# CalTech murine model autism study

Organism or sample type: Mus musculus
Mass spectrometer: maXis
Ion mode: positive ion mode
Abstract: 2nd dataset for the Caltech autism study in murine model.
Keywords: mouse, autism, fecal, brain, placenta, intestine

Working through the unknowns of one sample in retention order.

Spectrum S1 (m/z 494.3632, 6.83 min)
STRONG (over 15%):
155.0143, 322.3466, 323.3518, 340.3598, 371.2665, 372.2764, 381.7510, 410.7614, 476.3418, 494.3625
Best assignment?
Tentative composition C25H53NO6P+. A better scan would help confirm this.

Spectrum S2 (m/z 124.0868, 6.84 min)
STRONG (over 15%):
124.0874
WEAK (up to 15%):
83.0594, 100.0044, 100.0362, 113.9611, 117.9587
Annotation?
Tentative composition C6H10N3+.

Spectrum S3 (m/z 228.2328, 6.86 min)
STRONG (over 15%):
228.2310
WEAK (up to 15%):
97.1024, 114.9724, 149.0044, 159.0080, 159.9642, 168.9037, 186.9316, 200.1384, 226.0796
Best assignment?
Tentative composition C14H30NO+. A better scan would help confirm this.
